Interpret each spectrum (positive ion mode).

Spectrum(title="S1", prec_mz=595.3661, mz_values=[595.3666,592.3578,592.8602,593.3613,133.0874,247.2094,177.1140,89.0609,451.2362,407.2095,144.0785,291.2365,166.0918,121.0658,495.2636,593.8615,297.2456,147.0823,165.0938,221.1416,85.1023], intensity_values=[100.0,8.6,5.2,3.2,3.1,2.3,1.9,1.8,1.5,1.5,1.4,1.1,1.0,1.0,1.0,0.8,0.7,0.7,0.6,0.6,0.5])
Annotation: Fragments with one fitting formula: 89.0609 C4H9O2+, 85.1023 C6H13+. Commonly read as 89.0609 (polyethylene glycol unit), though other structures fit. Formula: undetermined. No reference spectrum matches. Observed at 420 s.

Spectrum(title="S2", prec_mz=313.2380, mz_values=[149.0608,105.0344,313.2410,125.0609,215.0260,150.0636,197.0142,81.0712,107.0854,311.1931,95.0498,245.0726,95.0863,179.0029,111.0449,135.1189,139.0754,97.0654], intensity_values=[100.0,37.2,15.2,7.2,6.4,4.6,4.4,4.0,3.3,3.0,2.8,2.5,2.4,2.4,2.3,2.3,2.2,2.0], ion=["C9H9O2+ (loss of C9H24O2)","C7H5O+","C18H33O4+ (precursor)","C7H9O2+ (loss of C11H24O2)","","","","C6H9+","","","","","","","","","",""])
Annotation: The ion is C18H33O4+. This scan alone may not settle the call. (p = 0.94). Observed at 391 s.

Spectrum(title="S3", prec_mz=379.1194, mz_values=[163.0769,105.0340,337.2078,326.1372,335.1468,317.1339,325.1354,107.0502,377.3189,164.0803,319.1998,316.1282,355.2203,106.0365,285.1021,181.0655,299.1222,338.2093,377.2713,336.1482,377.2341,379.1182,371.1147,335.1953,267.0835,105.0096,109.1004,161.0999,308.1300,215.0234,245.0716,230.0769,159.1175,145.1010,221.0950,227.0563], intensity_values=[100.0,78.2,41.9,31.8,19.3,18.3,15.4,15.2,13.9,13.1,12.8,11.1,10.7,8.8,8.4,8.1,7.9,7.2,6.5,5.9,5.8,5.6,5.3,5.2,5.2,5.1,5.0,4.9,4.9,4.8,4.8,4.6,4.5,3.9,3.9,3.9], ion=["C10H11O2+","C7H5O+","","","","","","C7H7O+","","","","","","","","C13H9O+ (loss of C7H11NaO5)","","","","","","C20H20NaO6+ (precursor)","","","","","","","","","","","C12H15+","","",""])
Annotation: Likely formula C20H20O6 ([M+Na]+, ion C20H20NaO6+). Likely class: Benzene and substituted derivatives. This scan alone may not settle the call. (p = 0.75). Observed at 400 s.

Spectrum(title="S4", prec_mz=561.4934, mz_values=[561.4935,559.3862,133.0866,543.4825,307.2664,89.0604,451.2351,407.2079,419.3925,405.3757,95.0861,321.2812,109.1020,293.2505,463.3831,177.1134,449.3684,544.4874,247.2083,121.0658,81.0709,495.2612,433.4096,123.1179,291.2346,135.1174,137.1332,279.2353,335.2963,144.0787,165.1655], intensity_values=[100.0,20.7,12.7,12.1,11.3,10.0,9.5,8.3,8.1,8.0,7.7,7.6,7.5,7.2,7.2,7.2,7.1,6.7,6.5,5.6,5.1,4.8,4.6,4.6,3.9,3.9,3.8,3.6,3.6,3.6,3.6], ion=["C36H65O4+ (precursor)","","","C36H63O3+ (loss of H2O)","C20H35O2+","","","","C28H51O2+ (loss of C8H14O2)","C27H49O2+ (loss of C9H16O2)","C7H11+","C21H37O2+","C8H13+","C19H33O2+","C29H51O4+ (loss of C7H14)","","C28H49O4+ (loss of C8H16)","","C17H27O+","C8H9O+","C6H9+","","C29H53O2+ (loss of C7H12O2)","C9H15+","C19H31O2+","C10H15+","C10H17+","C18H31O2+","C22H39O2+","","C12H21+"])
Annotation: The ion is C36H65O4+. This scan alone may not settle the call. (p = 0.97). Observed at 410 s.

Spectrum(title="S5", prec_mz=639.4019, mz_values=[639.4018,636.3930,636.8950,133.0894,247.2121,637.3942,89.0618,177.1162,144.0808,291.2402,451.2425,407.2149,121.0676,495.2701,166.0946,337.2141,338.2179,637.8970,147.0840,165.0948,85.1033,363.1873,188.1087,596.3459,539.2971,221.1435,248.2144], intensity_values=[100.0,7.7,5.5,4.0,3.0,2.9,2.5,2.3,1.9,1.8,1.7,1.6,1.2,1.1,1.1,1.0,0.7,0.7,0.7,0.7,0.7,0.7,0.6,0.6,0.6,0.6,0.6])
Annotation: Best ion formula, uncertain: C33H60NaO10+. Another ion of the same compound would help confirm this. Observed at 417 s.

Spectrum(title="S6", prec_mz=453.1933, mz_values=[453.1933,331.1549,155.0717,105.0341,163.1329,163.0756,332.1601,89.0590,451.3034,157.0872,215.0237,173.0816,317.2012,145.1224,450.2955,285.0663,179.0029,217.1075,285.0938,313.1677,149.0600,369.1638,156.0764,337.2057,147.1195,111.0434,335.2227,295.0853,282.1774,441.1838,190.9557,175.1158,93.0708,177.1301,197.0137,255.1610], intensity_values=[100.0,21.1,11.2,4.4,4.0,3.7,3.5,2.8,2.5,2.4,2.1,1.8,1.8,1.8,1.7,1.6,1.5,1.5,1.4,1.3,1.3,1.2,1.1,1.1,1.1,1.0,1.0,0.9,0.9,0.8,0.8,0.8,0.7,0.7,0.7,0.7], ion=["C24H30NaO7+ (precursor)","","C8H11O3+","C7H5O+","C8H19O3+","C10H11O2+","","","","C8H13O3+","","C8H13O4+","","C8H17O2+","","","","C10H17O5+","","C16H25O6+ (loss of C8H5NaO)","C9H9O2+","C20H26NaO5+ (loss of C4H4O2)","","","","","","","","","","","","","",""])
Annotation: Best ion formula, uncertain: C24H30NaO7+. This scan alone may not settle the call. (p = 0.68). Observed at 401 s.
Candidates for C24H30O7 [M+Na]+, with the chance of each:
CC(COCCOCCOCC(C)OC(=O)c1ccccc1)OC(=O)c1ccccc1 (16%)
other (84%)

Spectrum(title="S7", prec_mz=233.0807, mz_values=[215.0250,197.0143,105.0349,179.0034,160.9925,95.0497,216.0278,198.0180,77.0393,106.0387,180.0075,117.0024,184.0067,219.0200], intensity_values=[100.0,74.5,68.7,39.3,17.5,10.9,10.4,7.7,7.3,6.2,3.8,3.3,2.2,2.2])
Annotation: Best ion formula, uncertain: C11H14NaO4+. Another ion of the same compound would help confirm this. Much of the strong signal is not assigned to this ion. Observed at 401 s.

Spectrum(title="S8", prec_mz=317.2123, mz_values=[149.0607,105.0344,150.0647,317.2127,197.0149,271.1272,128.9877], intensity_values=[100.0,43.3,10.5,5.6,2.6,2.2,2.1], ion=["C9H9O2+ (loss of C9H21NaO)","C7H5O+","","C18H30NaO3+ (precursor)","","",""])
Annotation: Best ion formula, uncertain: C18H30NaO3+. Another ion of the same compound would help confirm this. (p = 0.65). Observed at 409 s.

Spectrum(title="S9", prec_mz=279.2353, mz_values=[215.0255,197.0141,81.0709,95.0861,93.0704,109.1020,179.0040,67.0555,107.0875,121.1035,160.9918,79.0551,135.1187,131.0863,105.0708,119.0853,161.1342,163.1479,117.0701,145.1024,133.1036,173.1360,233.0365,105.0378,279.2365,147.1194,149.1357,149.1020,159.1188,91.0562,123.1186,216.0291,181.0372,137.1348,163.1116,261.2225], intensity_values=[100.0,84.6,77.3,68.0,30.7,29.1,22.0,21.6,20.7,17.1,17.0,15.1,15.1,14.9,10.4,9.8,9.5,9.3,9.3,9.0,8.9,8.7,8.7,8.5,7.9,7.8,7.8,7.7,7.7,7.4,7.3,7.3,6.8,6.2,5.7,5.7], ion=["","","C6H9+ (loss of C12H22O2)","C7H11+ (loss of C11H20O2)","C7H9+ (loss of C11H22O2)","C8H13+ (loss of C10H18O2)","","C5H7+","C8H11+ (loss of C10H20O2)","","","C6H7+","C10H15+ (loss of C8H16O2)","C10H11+ (loss of C8H20O2)","C8H9+ (loss of C10H22O2)","C9H11+ (loss of C9H20O2)","C12H17+ (loss of C6H14O2)","C12H19+ (loss of C6H12O2)","C9H9+ (loss of C9H22O2)","C11H13+ (loss of C7H18O2)","","","","","","","","","","C7H7+ (loss of C11H24O2)","C9H15+ (loss of C9H16O2)","","","","C11H15O+ (loss of C7H16O)","C18H29O+ (loss of H2O)"])
Annotation: The ion is C18H31O2+. (p = 1.00). Observed at 393 s.

Spectrum(title="S10", prec_mz=452.3264, mz_values=[155.0717,163.1342,449.2545,145.1231,89.0603,450.2587,157.0878,317.1978,217.1087,173.0824,156.0756,419.1834,107.0717,261.1361,111.0462,369.1660,335.2262,190.9534,423.1779,331.1541,101.0974,255.1641,105.0338,163.0751,318.2048,121.1023,149.0608,452.3257,371.1686,422.1810,403.2019,137.0631,430.2065,439.2019,95.0872,421.1817], intensity_values=[100.0,39.2,37.9,26.3,21.8,21.6,21.4,20.3,17.2,13.1,12.4,12.4,11.1,9.8,8.7,8.6,8.5,7.3,7.3,7.2,6.8,6.7,6.6,6.2,6.2,6.1,5.9,5.5,5.5,5.4,5.3,5.3,5.3,5.3,5.0,4.7], ion=["C8H11O3+","C8H19O3+","","C8H17O2+","C4H9O2+","","C8H13O3+","","C10H17O5+","C8H13O4+","","","C4H11O3+","","","","","","","","C6H13O+","","C7H5O+","C10H11O2+","","C9H13+","C9H9O2+","C22H46NO8+ (precursor)","","","","","","","C7H11+",""])
Annotation: Tentatively Bis[2-(2-butoxyethoxy)ethyl] hexandioate, CCCCOCCOCCOC(=O)CCCCC(=O)OCCOCCOCCCC (C22H42O8, [M+NH4]+). This scan alone may not settle the call. (p = 0.62). Observed at 398 s.
Candidates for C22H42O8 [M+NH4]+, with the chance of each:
Bis[2-(2-butoxyethoxy)ethyl] hexandioate, CCCCOCCOCCOC(=O)CCCCC(=O)OCCOCCOCCCC (62%)
bis[2-[2-(2-methylpropoxy)ethoxy]ethyl] hexanedioate, CC(C)COCCOCCOC(=O)CCCCC(=O)OCCOCCOCC(C)C (6%)
bis[2-(2-butoxyethoxy)ethyl] 2-propylpropanedioate, CCCCOCCOCCOC(=O)C(CCC)C(=O)OCCOCCOCCCC (3%)
other (29%)

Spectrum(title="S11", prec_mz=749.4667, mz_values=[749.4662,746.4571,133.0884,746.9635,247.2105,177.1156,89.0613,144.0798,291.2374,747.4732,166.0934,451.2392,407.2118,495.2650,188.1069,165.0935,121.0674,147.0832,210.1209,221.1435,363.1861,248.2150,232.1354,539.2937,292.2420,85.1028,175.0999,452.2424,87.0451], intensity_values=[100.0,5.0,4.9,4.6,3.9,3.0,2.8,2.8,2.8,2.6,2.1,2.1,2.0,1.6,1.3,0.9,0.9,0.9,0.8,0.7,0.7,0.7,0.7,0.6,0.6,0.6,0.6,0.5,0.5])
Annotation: Fragments with one fitting formula: 89.0613 C4H9O2+, 87.0451 C4H7O2+, 85.1028 C6H13+. Commonly read as 89.0613 (polyethylene glycol unit), though other structures fit. Formula: undetermined. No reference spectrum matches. Observed at 414 s.

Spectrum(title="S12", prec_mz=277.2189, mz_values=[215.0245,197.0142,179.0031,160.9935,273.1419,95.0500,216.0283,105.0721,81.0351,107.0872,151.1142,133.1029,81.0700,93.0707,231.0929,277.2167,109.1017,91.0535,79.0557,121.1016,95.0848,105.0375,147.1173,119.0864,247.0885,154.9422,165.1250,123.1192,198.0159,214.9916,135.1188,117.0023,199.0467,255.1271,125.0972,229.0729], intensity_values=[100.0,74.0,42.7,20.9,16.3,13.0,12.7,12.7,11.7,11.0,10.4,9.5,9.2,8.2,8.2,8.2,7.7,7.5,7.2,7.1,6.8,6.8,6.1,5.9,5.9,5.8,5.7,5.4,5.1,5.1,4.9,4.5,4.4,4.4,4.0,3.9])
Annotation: Best ion formula, uncertain: C18H29O2+. Much of the strong signal is not assigned to this ion. Observed at 407 s.

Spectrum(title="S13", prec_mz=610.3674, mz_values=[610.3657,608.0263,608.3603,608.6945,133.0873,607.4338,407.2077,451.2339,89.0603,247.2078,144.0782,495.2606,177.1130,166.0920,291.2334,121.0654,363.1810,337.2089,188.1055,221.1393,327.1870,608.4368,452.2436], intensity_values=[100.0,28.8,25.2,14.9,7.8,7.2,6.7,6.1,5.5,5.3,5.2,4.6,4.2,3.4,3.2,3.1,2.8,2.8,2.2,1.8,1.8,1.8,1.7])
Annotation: Best ion formula, uncertain: C33H48N5O6+. Another ion of the same compound would help confirm this. Observed at 411 s.

Spectrum(title="S14", prec_mz=360.1845, mz_values=[105.0343,163.0770,215.0249,197.0142,164.0806,106.0379,179.0035,160.9928,95.0499], intensity_values=[100.0,99.9,15.8,10.6,8.4,7.0,6.3,3.0,2.1], ion=["C7H5O+","C10H11O2+ (loss of C10H15NO3)","","","","","","",""])
Annotation: Tentatively Di(propylene glycol) dibenzoate, CC(COCC(C)OC(=O)c1ccccc1)OC(=O)c1ccccc1 (C20H22O5, [M+NH4]+). Likely class: Benzene and substituted derivatives. (p = 0.62). Observed at 403 s.
Candidates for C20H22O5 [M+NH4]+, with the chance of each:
Di(propylene glycol) dibenzoate, CC(COCC(C)OC(=O)c1ccccc1)OC(=O)c1ccccc1 (62%)
2-(2-benzoyloxypropoxy)propyl benzoate, CC(COC(=O)c1ccccc1)OCC(C)OC(=O)c1ccccc1 (14%)
2-(1-benzoyloxypropan-2-yloxy)propyl benzoate, CC(COC(=O)c1ccccc1)OC(C)COC(=O)c1ccccc1 (6%)
3-(3-benzoyloxypropoxy)propyl benzoate, O=C(OCCCOCCCOC(=O)c1ccccc1)c1ccccc1 (4%)
other (14%)

Spectrum(title="S15", prec_mz=323.2021, mz_values=[137.0012,109.0058,155.0124,211.0748,138.0051,98.9840], intensity_values=[100.0,12.7,12.2,3.1,2.7,2.5], ion=["C3H6O4P+ (loss of C12H26O)","C2H6O3P+","","","",""])
Annotation: Best ion formula, uncertain: C15H32O5P+. This scan alone may not settle the call. (p = 0.68). Observed at 387 s.
Candidates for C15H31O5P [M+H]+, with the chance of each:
butyl 3-dibutoxyphosphorylpropanoate, CCCCOC(=O)CCP(=O)(OCCCC)OCCCC (22%)
butyl 2-dibutoxyphosphorylpropanoate, CCCCOC(=O)C(C)P(=O)(OCCCC)OCCCC (4%)
other (74%)

Spectrum(title="S16", prec_mz=533.2074, mz_values=[503.1440,105.0339,163.0772,362.1320,531.3646,504.1468,215.0256,399.1157,106.0379,164.0796,197.0140,363.1341,530.3585,521.1542,359.0864,530.3126,505.1471,179.0023,125.0968,261.1113,341.0739,369.1902,400.1178,522.1600,227.1295,364.1295,213.1157,503.0640,313.0984,365.1401,358.2385], intensity_values=[100.0,95.5,78.2,71.2,53.8,35.6,15.9,11.8,10.5,10.3,10.2,9.7,8.4,7.8,7.0,5.1,5.1,4.5,4.4,4.0,3.9,3.5,3.5,3.4,3.1,3.0,2.9,2.7,2.6,2.3,2.1], ion=["","","","","","","","","","","","","","","","","","","C8H13O+","","","","","","","","","","","",""])
Annotation: Best ion formula, uncertain: C26H26FN8O4+. This spectrum alone may not be enough to confirm it. (p = 0.62). Observed at 396 s.
Candidates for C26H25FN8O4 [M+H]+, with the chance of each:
C#CCN(Cc1cc2c(=O)[nH]c(C)nc2cc1C)c1ccc(C(=O)NC(CCc2nn[nH]n2)C(=O)O)c(F)c1 (43%)
other (57%)

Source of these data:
Sample origin: Homo sapiens
MS platform: impact
Preparation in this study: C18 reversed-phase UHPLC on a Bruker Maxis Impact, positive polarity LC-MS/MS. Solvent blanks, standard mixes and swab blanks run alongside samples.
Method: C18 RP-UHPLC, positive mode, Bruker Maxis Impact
Material: Urine
Data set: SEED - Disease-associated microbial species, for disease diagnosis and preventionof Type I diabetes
